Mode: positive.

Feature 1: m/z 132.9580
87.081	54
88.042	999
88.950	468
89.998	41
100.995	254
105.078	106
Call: Likely inorganic or metal-containing ion. This scan alone may not settle the call. Confidence 0.66. tR 9.7 min.

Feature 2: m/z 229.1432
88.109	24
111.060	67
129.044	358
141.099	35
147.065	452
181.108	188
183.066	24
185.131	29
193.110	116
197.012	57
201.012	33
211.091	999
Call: Ion formula C12H21O4+; adduct and structure open. This scan alone may not settle the call. Much of the strong signal is not assigned to this ion. tR 9.7 min.

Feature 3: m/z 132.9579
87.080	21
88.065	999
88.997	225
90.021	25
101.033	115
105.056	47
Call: Likely inorganic or metal-containing ion. This scan alone may not settle the call. Confidence 0.66. tR 9.7 min.

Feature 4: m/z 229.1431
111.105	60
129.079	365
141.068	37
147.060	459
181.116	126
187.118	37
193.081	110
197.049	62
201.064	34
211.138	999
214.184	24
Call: Ion formula probably C12H21O4+. This scan alone may not settle the call. Much of the strong signal is not assigned to this ion. tR 9.7 min.

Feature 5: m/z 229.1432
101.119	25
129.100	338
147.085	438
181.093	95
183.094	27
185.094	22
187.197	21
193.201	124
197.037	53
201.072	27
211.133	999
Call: Likely formula C12H20O4 ([M+H]+, ion C12H21O4+). Confidence 0.71. tR 9.7 min.
Peak assignments: 211.133 = C12H19O3+

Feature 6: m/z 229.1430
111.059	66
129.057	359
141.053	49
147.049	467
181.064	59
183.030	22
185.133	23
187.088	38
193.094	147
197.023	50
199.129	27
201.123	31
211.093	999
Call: Ion formula probably C12H21O4+. This scan alone may not settle the call. Much of the strong signal is not assigned to this ion. tR 9.7 min.

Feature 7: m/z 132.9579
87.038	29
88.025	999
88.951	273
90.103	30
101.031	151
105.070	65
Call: Likely inorganic or metal-containing ion. This scan alone may not settle the call. Confidence 0.78. tR 9.8 min.

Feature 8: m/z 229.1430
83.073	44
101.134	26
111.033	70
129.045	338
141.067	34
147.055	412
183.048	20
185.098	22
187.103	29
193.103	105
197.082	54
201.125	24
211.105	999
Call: Ion formula C12H21O4+; adduct and structure open. This scan alone may not settle the call. Much of the strong signal is not assigned to this ion. tR 9.8 min.

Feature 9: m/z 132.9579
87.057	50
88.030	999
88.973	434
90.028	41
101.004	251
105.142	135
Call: Likely inorganic or metal-containing ion. This scan alone may not settle the call. Confidence 0.70. tR 9.8 min.

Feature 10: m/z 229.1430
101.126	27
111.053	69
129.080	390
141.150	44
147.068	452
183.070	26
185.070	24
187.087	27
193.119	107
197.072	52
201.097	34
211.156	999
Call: Ion formula probably C12H21O4+. This scan alone may not settle the call. Much of the strong signal is not assigned to this ion. tR 9.8 min.

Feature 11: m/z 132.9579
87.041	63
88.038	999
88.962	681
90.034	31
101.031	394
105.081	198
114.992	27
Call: Likely inorganic or metal-containing ion. This scan alone may not settle the call. Confidence 0.76. tR 9.8 min.

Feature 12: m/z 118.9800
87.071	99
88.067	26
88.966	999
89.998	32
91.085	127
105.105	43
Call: Likely inorganic or metal-containing ion. This scan alone may not settle the call. Confidence 0.78. tR 9.8 min.

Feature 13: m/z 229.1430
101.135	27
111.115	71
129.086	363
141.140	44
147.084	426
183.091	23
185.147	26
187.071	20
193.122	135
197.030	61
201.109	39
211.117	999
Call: Ion formula probably C12H21O4+. This scan alone may not settle the call. Much of the strong signal is not assigned to this ion. tR 9.8 min.

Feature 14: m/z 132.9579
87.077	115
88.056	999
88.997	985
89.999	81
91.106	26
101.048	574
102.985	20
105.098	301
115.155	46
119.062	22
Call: Likely inorganic or metal-containing ion. This scan alone may not settle the call. Confidence 0.59. tR 9.8 min.

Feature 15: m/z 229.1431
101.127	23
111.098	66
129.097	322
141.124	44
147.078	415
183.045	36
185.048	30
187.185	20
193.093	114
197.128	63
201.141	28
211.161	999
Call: Ion formula probably C12H21O4+. This scan alone may not settle the call. Much of the strong signal is not assigned to this ion. tR 9.8 min.

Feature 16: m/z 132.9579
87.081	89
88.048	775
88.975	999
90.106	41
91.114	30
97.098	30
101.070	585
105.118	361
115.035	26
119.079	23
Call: Likely inorganic or metal-containing ion. This scan alone may not settle the call. Confidence 0.68. tR 9.8 min.

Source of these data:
Organism: Homo sapiens
Mass spectrometer: LTQ Orbitrap Velos (Thermo Scientific)
Material: maternal plasma
Data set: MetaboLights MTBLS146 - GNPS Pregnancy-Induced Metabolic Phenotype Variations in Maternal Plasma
Tags: Homo sapiens
Accession: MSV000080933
